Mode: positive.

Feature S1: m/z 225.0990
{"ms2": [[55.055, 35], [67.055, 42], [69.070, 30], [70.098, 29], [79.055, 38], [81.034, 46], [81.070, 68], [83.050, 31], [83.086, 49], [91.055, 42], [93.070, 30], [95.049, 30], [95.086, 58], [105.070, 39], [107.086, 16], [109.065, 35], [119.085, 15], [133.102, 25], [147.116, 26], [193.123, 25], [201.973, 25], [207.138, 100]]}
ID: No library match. No confident formula. By mass alone: 133.102 C10H13+, 107.086 C8H11+, 105.070 C8H9+, 95.086 C7H11+, 93.070 C7H9+, 91.055 C7H7+, 83.086 C6H11+, 81.070 C6H9+, 79.055 C6H7+, 69.070 C5H9+, 67.055 C5H7+, 55.055 C4H7+. Retention time: 4.7 min.

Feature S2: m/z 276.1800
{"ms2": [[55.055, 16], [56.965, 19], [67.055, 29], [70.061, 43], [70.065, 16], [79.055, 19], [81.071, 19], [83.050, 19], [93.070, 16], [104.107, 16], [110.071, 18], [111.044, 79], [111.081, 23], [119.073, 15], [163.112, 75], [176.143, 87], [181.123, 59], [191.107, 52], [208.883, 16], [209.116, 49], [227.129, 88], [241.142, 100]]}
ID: Tentative composition C13H26NO5+. A better scan would help confirm this. Retention time: 4.8 min.
Fragment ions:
- 55.055: C4H7+
- 67.055: C5H7+
- 70.065: C4H8N+
- 79.055: C6H7+
- 81.071: C6H9+
- 83.050: C5H7O+
- 93.070: C7H9+
- 104.107: C5H14NO+
- 111.044: C6H7O2+
- 111.081: C7H11O+
- 163.112: C11H15O+
- 176.143: C12H18N+
- 181.123: C11H17O2+
- 191.107: C12H15O2+
- 209.116: C12H17O3+
- 227.129: C12H19O4+
- 241.142: C13H21O4+

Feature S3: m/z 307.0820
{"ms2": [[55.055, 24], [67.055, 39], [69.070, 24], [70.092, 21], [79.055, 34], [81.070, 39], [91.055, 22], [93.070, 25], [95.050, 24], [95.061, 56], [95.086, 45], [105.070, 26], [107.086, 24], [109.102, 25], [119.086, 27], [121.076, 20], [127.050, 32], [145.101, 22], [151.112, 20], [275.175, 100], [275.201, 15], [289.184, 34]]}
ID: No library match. No confident formula. By mass alone: 145.101 C11H13+, 109.102 C8H13+, 107.086 C8H11+, 105.070 C8H9+, 95.086 C7H11+, 95.061 C5H7N2+, 93.070 C7H9+, 91.055 C7H7+, 81.070 C6H9+, 79.055 C6H7+, 69.070 C5H9+, 67.055 C5H7+, 55.055 C4H7+. Retention time: 4.8 min.

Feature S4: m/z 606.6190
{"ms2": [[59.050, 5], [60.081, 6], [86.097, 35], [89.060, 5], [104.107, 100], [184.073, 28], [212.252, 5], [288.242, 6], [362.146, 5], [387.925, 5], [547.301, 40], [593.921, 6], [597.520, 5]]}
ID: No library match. No confident formula. By mass alone: 104.107 C5H14NO+, 89.060 C4H9O2+, 86.097 C5H12N+, 60.081 C3H10N+, 59.050 C3H7O+. Retention time: 4.7 min.

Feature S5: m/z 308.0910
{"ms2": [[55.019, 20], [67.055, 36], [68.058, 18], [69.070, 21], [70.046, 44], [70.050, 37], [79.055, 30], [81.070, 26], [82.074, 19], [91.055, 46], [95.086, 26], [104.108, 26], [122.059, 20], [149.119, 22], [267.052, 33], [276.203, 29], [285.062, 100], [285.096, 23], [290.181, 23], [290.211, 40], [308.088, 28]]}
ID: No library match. No confident formula. By mass alone: 104.108 C5H14NO+, 95.086 C7H11+, 91.055 C7H7+, 81.070 C6H9+, 79.055 C6H7+, 69.070 C5H9+, 67.055 C5H7+, 55.019 C3H3O+. Retention time: 4.7 min.

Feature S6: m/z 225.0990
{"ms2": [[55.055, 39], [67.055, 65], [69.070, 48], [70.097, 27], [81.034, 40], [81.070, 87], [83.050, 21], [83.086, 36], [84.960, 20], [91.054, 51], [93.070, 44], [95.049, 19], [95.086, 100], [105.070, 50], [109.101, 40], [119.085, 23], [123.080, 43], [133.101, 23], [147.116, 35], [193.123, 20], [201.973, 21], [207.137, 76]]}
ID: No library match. No confident formula. By mass alone: 105.070 C8H9+, 95.086 C7H11+, 93.070 C7H9+, 91.054 C7H7+, 83.086 C6H11+, 81.070 C6H9+, 69.070 C5H9+, 67.055 C5H7+, 55.055 C4H7+. Retention time: 4.7 min.

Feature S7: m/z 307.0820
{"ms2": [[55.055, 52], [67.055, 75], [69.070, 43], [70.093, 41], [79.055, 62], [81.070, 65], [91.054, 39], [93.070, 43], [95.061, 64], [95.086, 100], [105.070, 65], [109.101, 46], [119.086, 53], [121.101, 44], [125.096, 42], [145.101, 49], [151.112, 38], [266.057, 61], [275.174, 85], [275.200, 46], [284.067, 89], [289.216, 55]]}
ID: Tentative composition C15H15O7+. The call may need more than this one scan. Retention time: 4.7 min.

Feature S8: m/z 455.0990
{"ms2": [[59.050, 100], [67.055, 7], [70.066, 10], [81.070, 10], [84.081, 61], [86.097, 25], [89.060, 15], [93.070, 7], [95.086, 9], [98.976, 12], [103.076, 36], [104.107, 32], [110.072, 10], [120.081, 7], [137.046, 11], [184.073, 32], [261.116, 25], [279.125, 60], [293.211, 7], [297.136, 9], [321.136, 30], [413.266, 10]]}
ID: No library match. No confident formula. By mass alone: 104.107 C5H14NO+, 95.086 C7H11+, 93.070 C7H9+, 89.060 C4H9O2+, 86.097 C5H12N+, 84.081 C5H10N+, 81.070 C6H9+, 70.066 C4H8N+, 67.055 C5H7+, 59.050 C3H7O+. Retention time: 4.6 min.

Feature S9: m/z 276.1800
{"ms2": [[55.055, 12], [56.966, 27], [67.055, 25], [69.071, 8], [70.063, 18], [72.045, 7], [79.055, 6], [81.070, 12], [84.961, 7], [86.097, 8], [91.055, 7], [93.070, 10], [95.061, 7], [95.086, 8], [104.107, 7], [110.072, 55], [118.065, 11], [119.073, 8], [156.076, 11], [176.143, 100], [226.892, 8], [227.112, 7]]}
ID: Tentative composition C13H26NO5+. A better scan would help confirm this. Retention time: 4.6 min.
Fragment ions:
- 55.055: C4H7+
- 67.055: C5H7+
- 69.071: C5H9+
- 72.045: C3H6NO+
- 79.055: C6H7+
- 81.070: C6H9+
- 86.097: C5H12N+
- 91.055: C7H7+
- 93.070: C7H9+
- 95.086: C7H11+
- 104.107: C5H14NO+
- 118.065: C8H8N+
- 176.143: C12H18N+

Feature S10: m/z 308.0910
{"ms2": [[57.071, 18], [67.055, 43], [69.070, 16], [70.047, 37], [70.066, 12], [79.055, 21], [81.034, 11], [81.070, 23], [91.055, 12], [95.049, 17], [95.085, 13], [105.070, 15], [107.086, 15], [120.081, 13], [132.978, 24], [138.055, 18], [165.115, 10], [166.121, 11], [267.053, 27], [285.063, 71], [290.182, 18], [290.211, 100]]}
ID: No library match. No confident formula. By mass alone: 120.081 C8H10N+, 107.086 C8H11+, 105.070 C8H9+, 91.055 C7H7+, 81.070 C6H9+, 79.055 C6H7+, 70.066 C4H8N+, 69.070 C5H9+, 67.055 C5H7+, 57.071 C4H9+. Retention time: 4.7 min.

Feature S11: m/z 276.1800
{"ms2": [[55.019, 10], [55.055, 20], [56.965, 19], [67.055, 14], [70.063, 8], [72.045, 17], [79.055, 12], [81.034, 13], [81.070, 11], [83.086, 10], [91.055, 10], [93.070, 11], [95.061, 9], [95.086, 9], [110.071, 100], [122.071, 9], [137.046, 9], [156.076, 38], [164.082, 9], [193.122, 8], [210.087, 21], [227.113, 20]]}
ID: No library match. No confident formula. By mass alone: 95.086 C7H11+, 95.061 C5H7N2+, 93.070 C7H9+, 91.055 C7H7+, 83.086 C6H11+, 81.070 C6H9+, 79.055 C6H7+, 72.045 C3H6NO+, 67.055 C5H7+, 55.055 C4H7+, 55.019 C3H3O+. Retention time: 4.6 min.

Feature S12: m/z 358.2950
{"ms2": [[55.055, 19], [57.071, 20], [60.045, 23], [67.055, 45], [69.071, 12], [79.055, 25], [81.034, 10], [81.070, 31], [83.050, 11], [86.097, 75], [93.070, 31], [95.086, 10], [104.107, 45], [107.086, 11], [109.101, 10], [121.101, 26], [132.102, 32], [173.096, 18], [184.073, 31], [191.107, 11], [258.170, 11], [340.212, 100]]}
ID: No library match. No confident formula. By mass alone: 107.086 C8H11+, 104.107 C5H14NO+, 95.086 C7H11+, 93.070 C7H9+, 86.097 C5H12N+, 81.070 C6H9+, 79.055 C6H7+, 69.071 C5H9+, 67.055 C5H7+, 60.045 C2H6NO+, 57.071 C4H9+, 55.055 C4H7+. Retention time: 4.7 min.

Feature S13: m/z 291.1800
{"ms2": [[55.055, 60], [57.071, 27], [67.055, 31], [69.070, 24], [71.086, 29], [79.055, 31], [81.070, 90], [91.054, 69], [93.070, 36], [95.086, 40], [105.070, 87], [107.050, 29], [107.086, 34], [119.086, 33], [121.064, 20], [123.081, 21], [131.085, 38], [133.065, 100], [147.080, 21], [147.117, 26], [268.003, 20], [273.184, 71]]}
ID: Likely formula C14H26O6 ([M+H]+, ion C14H27O6+). A better scan would help confirm this. Retention time: 4.8 min.
Fragment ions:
- 55.055: C4H7+
- 57.071: C4H9+
- 67.055: C5H7+
- 69.070: C5H9+
- 71.086: C5H11+
- 79.055: C6H7+
- 81.070: C6H9+
- 91.054: C7H7+
- 93.070: C7H9+
- 95.086: C7H11+
- 105.070: C8H9+
- 107.050: C7H7O+
- 107.086: C8H11+
- 119.086: C9H11+
- 121.064: C8H9O+
- 123.081: C8H11O+
- 131.085: C10H11+
- 133.065: C9H9O+
- 147.080: C10H11O+
- 147.117: C11H15+
Candidates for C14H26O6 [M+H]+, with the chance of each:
- 38% 6-[2-(2-butoxyethoxy)ethoxy]-6-oxohexanoic acid, CCCCOCCOCCOC(=O)CCCCC(=O)O
- 62% not listed

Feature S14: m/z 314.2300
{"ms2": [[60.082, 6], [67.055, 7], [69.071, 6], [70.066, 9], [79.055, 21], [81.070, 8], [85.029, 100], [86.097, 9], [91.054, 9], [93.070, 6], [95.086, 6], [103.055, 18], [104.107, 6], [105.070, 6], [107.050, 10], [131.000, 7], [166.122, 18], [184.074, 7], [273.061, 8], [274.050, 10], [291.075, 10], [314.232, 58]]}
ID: Tentative composition C17H32NO4+. A better scan would help confirm this. Retention time: 4.7 min.
Fragment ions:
- 60.082: C3H10N+
- 67.055: C5H7+
- 69.071: C5H9+
- 70.066: C4H8N+
- 79.055: C6H7+
- 81.070: C6H9+
- 85.029: C4H5O2+
- 86.097: C5H12N+
- 91.054: C7H7+
- 93.070: C7H9+
- 95.086: C7H11+
- 103.055: C8H7+
- 104.107: C5H14NO+
- 105.070: C8H9+
- 107.050: C7H7O+
- 166.122: C10H16NO+
- 314.232: precursor

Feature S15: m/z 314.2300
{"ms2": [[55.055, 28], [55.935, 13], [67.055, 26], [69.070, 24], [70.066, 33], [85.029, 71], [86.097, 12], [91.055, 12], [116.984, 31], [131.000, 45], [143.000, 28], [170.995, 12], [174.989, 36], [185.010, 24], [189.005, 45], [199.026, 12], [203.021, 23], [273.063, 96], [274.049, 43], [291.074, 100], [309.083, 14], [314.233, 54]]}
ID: Tentative composition C17H32NO4+. Much of the strong signal is not assigned to this ion. Retention time: 4.7 min.

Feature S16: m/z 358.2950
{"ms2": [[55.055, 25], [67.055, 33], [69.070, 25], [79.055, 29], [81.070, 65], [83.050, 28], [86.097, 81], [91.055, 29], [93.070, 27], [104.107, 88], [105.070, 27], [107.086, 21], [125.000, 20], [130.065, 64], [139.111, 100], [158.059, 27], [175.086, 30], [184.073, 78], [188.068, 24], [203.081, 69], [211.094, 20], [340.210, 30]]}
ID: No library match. Tentative formulas, best first: C20H40NO4+ (81% of fragment height). Under C20H40NO4+: main product ions: 139.111 C9H15O+, 130.065 C9H8N+, 107.086 C8H11+, 105.070 C8H9+, 104.107 C5H14NO+, 93.070 C7H9+, 91.055 C7H7+, 86.097 C5H12N+, 83.050 C5H7O+, 81.070 C6H9+, 79.055 C6H7+, 69.070 C5H9+, 67.055 C5H7+, 55.055 C4H7+. Retention time: 4.6 min.

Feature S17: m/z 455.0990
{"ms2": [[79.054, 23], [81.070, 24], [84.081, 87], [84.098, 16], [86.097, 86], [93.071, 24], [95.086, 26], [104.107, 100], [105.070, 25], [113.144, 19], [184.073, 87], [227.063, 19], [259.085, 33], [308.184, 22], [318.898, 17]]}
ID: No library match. No confident formula. By mass alone: 104.107 C5H14NO+, 95.086 C7H11+, 93.071 C7H9+, 86.097 C5H12N+, 84.081 C5H10N+, 81.070 C6H9+, 79.054 C6H7+. Retention time: 4.7 min.

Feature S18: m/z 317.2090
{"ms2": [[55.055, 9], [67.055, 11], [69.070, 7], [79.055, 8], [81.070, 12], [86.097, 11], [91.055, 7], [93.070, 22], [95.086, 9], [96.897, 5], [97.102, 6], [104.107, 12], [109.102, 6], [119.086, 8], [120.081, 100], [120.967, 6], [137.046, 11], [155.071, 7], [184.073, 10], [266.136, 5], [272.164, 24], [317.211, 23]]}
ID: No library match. No confident formula. By mass alone: 119.086 C9H11+, 109.102 C8H13+, 104.107 C5H14NO+, 97.102 C7H13+, 95.086 C7H11+, 93.070 C7H9+, 91.055 C7H7+, 86.097 C5H12N+, 81.070 C6H9+, 79.055 C6H7+, 69.070 C5H9+, 67.055 C5H7+, 55.055 C4H7+. Retention time: 4.6 min.

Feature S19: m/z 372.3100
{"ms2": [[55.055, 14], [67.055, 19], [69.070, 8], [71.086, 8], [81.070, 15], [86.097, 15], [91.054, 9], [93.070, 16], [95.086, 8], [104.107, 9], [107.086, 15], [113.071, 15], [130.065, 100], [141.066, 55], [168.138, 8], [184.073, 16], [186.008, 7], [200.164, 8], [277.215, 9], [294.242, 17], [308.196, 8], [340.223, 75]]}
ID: Tentative composition C21H42NO4+. A better scan would help confirm this. Retention time: 4.6 min.
Fragment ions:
- 55.055: C4H7+
- 67.055: C5H7+
- 69.070: C5H9+
- 71.086: C5H11+
- 81.070: C6H9+
- 86.097: C5H12N+
- 91.054: C7H7+
- 93.070: C7H9+
- 95.086: C7H11+
- 104.107: C5H14NO+
- 107.086: C8H11+
- 130.065: C9H8N+
- 168.138: C10H18NO+
- 200.164: C11H22NO2+
- 277.215: C18H29O2+
- 294.242: C18H32NO2+

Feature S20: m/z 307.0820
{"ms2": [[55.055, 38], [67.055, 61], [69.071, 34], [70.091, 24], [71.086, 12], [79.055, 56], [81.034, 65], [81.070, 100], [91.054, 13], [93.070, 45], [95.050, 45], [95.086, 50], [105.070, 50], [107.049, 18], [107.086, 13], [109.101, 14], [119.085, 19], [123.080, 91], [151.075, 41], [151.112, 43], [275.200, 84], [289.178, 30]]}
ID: Tentative composition C16H11N4O3+. The call may need more than this one scan. Retention time: 4.6 min.

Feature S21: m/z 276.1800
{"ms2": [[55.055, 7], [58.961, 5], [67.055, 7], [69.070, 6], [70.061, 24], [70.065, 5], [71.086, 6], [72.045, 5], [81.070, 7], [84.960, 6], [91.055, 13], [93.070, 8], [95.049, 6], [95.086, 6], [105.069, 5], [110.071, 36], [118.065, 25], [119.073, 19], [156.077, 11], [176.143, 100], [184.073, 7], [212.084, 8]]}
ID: Tentative composition C13H26NO5+. A better scan would help confirm this. Retention time: 4.6 min.
Fragment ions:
- 55.055: C4H7+
- 67.055: C5H7+
- 69.070: C5H9+
- 70.065: C4H8N+
- 71.086: C5H11+
- 72.045: C3H6NO+
- 81.070: C6H9+
- 91.055: C7H7+
- 93.070: C7H9+
- 95.049: C6H7O+
- 95.086: C7H11+
- 105.069: C8H9+
- 118.065: C8H8N+
- 176.143: C12H18N+

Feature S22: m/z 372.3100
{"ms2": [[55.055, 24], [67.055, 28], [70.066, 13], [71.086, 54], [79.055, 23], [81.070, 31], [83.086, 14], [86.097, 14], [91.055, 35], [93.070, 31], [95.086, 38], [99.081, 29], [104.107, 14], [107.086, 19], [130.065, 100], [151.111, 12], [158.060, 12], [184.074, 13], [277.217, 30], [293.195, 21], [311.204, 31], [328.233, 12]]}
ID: Tentative composition C21H42NO4+. Retention time: 4.6 min.
Fragment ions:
- 55.055: C4H7+
- 67.055: C5H7+
- 70.066: C4H8N+
- 71.086: C5H11+
- 79.055: C6H7+
- 81.070: C6H9+
- 83.086: C6H11+
- 86.097: C5H12N+
- 91.055: C7H7+
- 93.070: C7H9+
- 95.086: C7H11+
- 99.081: C6H11O+
- 104.107: C5H14NO+
- 107.086: C8H11+
- 130.065: C9H8N+
- 151.111: C10H15O+
- 277.217: C18H29O2+

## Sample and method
Organism: Papio
MS platform: Q Exactive
Preparation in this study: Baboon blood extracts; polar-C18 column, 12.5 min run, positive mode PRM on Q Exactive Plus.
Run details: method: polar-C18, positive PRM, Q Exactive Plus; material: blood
Data set: Massive UTEP BB Pos PRM 04192019
